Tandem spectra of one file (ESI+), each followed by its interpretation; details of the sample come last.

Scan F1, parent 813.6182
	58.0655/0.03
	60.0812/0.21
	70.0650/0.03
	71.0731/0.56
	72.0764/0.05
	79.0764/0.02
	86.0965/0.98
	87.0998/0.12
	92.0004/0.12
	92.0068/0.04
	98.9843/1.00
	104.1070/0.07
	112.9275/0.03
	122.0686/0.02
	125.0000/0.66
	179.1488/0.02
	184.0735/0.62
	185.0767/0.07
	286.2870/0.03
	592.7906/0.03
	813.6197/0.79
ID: A weak lead: PC 38:3, C46H86NO8P, [M+H]+. The selected precursor is its M+1 isotope peak. (p = 0.69). Elutes at 496 s. Collision energy 53.

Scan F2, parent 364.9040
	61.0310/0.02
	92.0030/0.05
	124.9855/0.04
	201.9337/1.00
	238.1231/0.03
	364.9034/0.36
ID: Reads as inorganic or metal-containing ion. (p = 0.65). Elutes at 657 s. Collision energy 53.

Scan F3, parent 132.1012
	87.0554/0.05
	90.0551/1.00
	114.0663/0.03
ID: Precursor loses C3H6 to 90.0551. Low-mass fragments fit 90.0551 C3H8NO2+. The spectrum may be mixed. Elutes at 677 s. Collision energy 53.

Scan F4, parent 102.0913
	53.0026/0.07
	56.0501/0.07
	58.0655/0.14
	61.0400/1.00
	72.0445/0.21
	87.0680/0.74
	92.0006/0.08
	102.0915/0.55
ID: The ion is C5H12NO+. (p = 0.96). Elutes at 109 s. Collision energy 53.
Annotated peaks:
  m/z 102.0915 precursor
  m/z 72.0445 C3H6NO+ (C2H6 lost)
  m/z 58.0655 C3H8N+ (C2H4O lost)
  m/z 56.0501 C3H6N+ (C2H6O lost)

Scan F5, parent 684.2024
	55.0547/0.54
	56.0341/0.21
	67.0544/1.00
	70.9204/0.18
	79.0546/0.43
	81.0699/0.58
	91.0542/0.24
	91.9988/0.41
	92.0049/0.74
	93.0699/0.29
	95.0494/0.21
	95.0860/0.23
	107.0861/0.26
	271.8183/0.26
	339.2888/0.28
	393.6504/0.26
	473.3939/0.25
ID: Low-mass fragments fit 107.0861 C8H11+, 95.0860 C7H11+, 95.0494 C6H7O+, 93.0699 C7H9+, 91.0542 C7H7+, 81.0699 C6H9+, 79.0546 C6H7+, 67.0544 C5H7+, 55.0547 C4H7+. Commonly read as 91.0542 (benzyl or tropylium), though other structures fit. The spectrum may be mixed. Elutes at 56 s. Collision energy 53.

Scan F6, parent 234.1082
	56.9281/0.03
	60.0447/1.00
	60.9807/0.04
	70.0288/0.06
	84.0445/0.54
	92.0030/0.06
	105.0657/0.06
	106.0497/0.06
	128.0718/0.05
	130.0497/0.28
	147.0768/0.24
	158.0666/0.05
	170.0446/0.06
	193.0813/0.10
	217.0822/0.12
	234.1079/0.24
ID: Tentatively Ser-Gln, NC(=O)CCC(NC(=O)C(N)CO)C(=O)O or a related isomer (C8H15N3O5, [M+H]+). (p = 0.61). Elutes at 835 s. Collision energy 53.
Candidates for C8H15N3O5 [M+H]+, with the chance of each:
  Ser-Gln, NC(=O)CCC(NC(=O)C(N)CO)C(=O)O (61%)
  not listed (39%)
Annotated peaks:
  m/z 234.1079 precursor
  m/z 217.0822 C8H13N2O5+ (NH3 lost)
  m/z 193.0813 C6H13N2O5+ (C2H3N lost)
  m/z 170.0446 C7H8NO4+ (CH8N2O lost)
  m/z 147.0768 C5H11N2O3+ (C3H5NO2 lost)
  m/z 130.0497 C5H8NO3+
  m/z 106.0497 C3H8NO3+
  m/z 105.0657 C3H9N2O2+
  m/z 84.0445 C4H6NO+
  m/z 70.0288 C3H4NO+
  m/z 60.0447 C2H6NO+

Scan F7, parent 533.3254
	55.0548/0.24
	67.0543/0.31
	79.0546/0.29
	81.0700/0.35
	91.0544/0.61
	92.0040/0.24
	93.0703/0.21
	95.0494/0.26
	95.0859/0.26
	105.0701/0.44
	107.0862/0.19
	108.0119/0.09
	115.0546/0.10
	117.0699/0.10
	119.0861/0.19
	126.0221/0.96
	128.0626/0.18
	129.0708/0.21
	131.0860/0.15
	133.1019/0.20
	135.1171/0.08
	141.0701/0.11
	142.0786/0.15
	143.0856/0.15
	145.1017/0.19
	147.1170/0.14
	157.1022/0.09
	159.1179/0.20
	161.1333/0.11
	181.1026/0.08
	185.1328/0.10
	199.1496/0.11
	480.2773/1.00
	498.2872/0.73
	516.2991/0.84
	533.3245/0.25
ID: Tentatively Taurocholic acid, CC(CCC(=O)NCCS(=O)(=O)O)C1CCC2C3C(O)CC4CC(O)CCC4(C)C3CC(O)C12C or a related isomer (C26H45NO7S, [M+NH4]+). (p = 0.54). Elutes at 105 s. Collision energy 53.
Annotated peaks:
  m/z 533.3245 precursor
  m/z 516.2991 C26H46NO7S+ (NH3 lost)
  m/z 480.2773 C26H42NO5S+ (2 H2O + NH3 lost)
  m/z 185.1328 C14H17+
  m/z 161.1333 C12H17+
  m/z 159.1179 C12H15+
  m/z 157.1022 C12H13+
  m/z 147.1170 C11H15+
  m/z 145.1017 C11H13+
  m/z 143.0856 C11H11+
  m/z 142.0786 C11H10+•
  m/z 141.0701 C11H9+
  m/z 135.1171 C10H15+
  m/z 133.1019 C10H13+
  m/z 131.0860 C10H11+
  m/z 129.0708 C10H9+
  m/z 128.0626 C10H8+•
  m/z 126.0221 C2H8NO3S+
  m/z 119.0861 C9H11+
  m/z 117.0699 C9H9+
  m/z 115.0546 C9H7+
  m/z 108.0119 C2H6NO2S+
  m/z 107.0862 C8H11+
  m/z 105.0701 C8H9+
  m/z 95.0859 C7H11+
  m/z 95.0494 C6H7O+
  m/z 93.0703 C7H9+
  m/z 91.0544 C7H7+
  m/z 81.0700 C6H9+
  m/z 79.0546 C6H7+
  m/z 67.0543 C5H7+
  m/z 55.0548 C4H7+

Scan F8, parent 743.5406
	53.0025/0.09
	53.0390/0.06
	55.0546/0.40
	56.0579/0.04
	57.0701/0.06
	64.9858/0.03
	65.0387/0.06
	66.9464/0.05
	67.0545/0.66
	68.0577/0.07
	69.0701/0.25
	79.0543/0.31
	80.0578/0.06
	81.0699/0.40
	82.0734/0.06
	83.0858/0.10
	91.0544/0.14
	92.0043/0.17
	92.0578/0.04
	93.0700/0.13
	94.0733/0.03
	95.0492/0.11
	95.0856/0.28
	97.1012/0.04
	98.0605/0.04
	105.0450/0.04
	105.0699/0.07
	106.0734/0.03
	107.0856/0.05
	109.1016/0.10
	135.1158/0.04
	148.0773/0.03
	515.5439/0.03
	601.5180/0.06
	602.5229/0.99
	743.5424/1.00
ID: The ion is C41H77NO8P+. Likely class: Glycerophospholipids. The selected precursor is its M+1 isotope peak. (p = 0.97). Elutes at 406 s. Collision energy 53.

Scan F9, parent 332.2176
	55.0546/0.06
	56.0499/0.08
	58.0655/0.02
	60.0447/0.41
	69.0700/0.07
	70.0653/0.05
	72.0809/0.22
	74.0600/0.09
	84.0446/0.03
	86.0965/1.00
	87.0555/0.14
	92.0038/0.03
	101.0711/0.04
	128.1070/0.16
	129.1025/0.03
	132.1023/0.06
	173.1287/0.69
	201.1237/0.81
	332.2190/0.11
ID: Tentatively Ser-Ile-Leu, CCC(C)C(NC(=O)C(N)CO)C(=O)NC(CC(C)C)C(=O)O or a related isomer (C15H29N3O5, [M+H]+). Likely class: Carboxylic acids and derivatives. (p = 0.51). Elutes at 510 s. Collision energy 53.
Candidates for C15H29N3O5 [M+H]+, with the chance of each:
  Ser-Ile-Ile, CCC(C)C(NC(=O)C(NC(=O)C(N)CO)C(C)CC)C(=O)O (16%)
  Ser-Ile-Leu, CCC(C)C(NC(=O)C(N)CO)C(=O)NC(CC(C)C)C(=O)O (10%)
  Ser-Leu-Leu, CC(C)CC(NC(=O)C(CC(C)C)NC(=O)C(N)CO)C(=O)O (4%)
  Ser-Leu-Ile, CCC(C)C(NC(=O)C(CC(C)C)NC(=O)C(N)CO)C(=O)O (4%)
  not listed (66%)
Annotated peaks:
  m/z 332.2190 precursor
  m/z 201.1237 C9H17N2O3+
  m/z 173.1287 C8H17N2O2+
  m/z 132.1023 C6H14NO2+
  m/z 128.1070 C7H14NO+
  m/z 101.0711 C4H9N2O+
  m/z 87.0555 C3H7N2O+
  m/z 86.0965 C5H12N+
  m/z 74.0600 C3H8NO+
  m/z 72.0809 C4H10N+
  m/z 70.0653 C4H8N+
  m/z 69.0700 C5H9+
  m/z 60.0447 C2H6NO+
  m/z 56.0499 C3H6N+
  m/z 55.0546 C4H7+

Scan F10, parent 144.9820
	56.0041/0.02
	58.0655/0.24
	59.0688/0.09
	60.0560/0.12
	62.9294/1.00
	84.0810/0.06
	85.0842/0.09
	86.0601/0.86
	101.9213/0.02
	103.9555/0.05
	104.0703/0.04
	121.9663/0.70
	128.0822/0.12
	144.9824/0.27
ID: Reads as inorganic or metal-containing ion. This scan alone may not settle the call. (p = 0.78) The spectrum may be mixed. Elutes at 607 s. Collision energy 53.

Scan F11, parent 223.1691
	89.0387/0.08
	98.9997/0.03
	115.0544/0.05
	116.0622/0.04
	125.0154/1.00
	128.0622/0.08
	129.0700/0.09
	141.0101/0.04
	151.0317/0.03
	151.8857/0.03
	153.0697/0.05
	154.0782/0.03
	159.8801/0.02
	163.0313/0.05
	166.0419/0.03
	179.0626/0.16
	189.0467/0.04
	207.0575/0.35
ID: No confident match or formula. Elutes at 155 s. Collision energy 53.

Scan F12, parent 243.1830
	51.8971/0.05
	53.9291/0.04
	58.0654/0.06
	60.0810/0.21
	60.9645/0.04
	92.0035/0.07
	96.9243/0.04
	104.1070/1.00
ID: Low-mass fragments fit 104.1070 C5H14NO+, 60.0810 C3H10N+, 58.0654 C3H8N+. Commonly read as 104.1070 (choline), though other structures fit. Elutes at 516 s. Collision energy 53.

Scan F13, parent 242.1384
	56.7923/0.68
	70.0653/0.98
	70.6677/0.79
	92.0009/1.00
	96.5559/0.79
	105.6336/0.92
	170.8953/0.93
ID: The ion is C12H20NO4+. This scan alone may not settle the call. Much of the strong signal is not assigned to this ion. Elutes at 86 s. Collision energy 53.

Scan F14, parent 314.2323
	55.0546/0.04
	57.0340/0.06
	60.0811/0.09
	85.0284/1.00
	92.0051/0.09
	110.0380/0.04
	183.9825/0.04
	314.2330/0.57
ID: Tentative composition C17H32NO4+. (p = 0.84). Elutes at 360 s. Collision energy 53.
Annotated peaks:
  m/z 314.2330 precursor
  m/z 85.0284 C4H5O2+
  m/z 60.0811 C3H10N+
  m/z 57.0340 C3H5O+
  m/z 55.0546 C4H7+

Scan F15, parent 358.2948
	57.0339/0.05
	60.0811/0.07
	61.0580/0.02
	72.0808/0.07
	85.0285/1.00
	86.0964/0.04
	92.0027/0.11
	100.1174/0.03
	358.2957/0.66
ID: Tentative composition C20H40NO4+. (p = 0.83). Elutes at 331 s. Collision energy 53.
Annotated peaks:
  m/z 358.2957 precursor
  m/z 85.0285 C4H5O2+
  m/z 72.0808 C4H10N+
  m/z 60.0811 C3H10N+
  m/z 57.0339 C3H5O+

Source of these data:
Mass spectrometer: Thermo Q Exactive Orbitrap
Preparation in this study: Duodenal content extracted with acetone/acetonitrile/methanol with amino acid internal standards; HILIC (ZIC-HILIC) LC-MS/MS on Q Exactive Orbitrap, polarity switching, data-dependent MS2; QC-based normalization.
This injection: run type: pooled QC; material: Duodenum; chromatography: HILIC; Merck SeQuant ZIC-HILIC (150 x 2.1 mm, 5 µm)
Title: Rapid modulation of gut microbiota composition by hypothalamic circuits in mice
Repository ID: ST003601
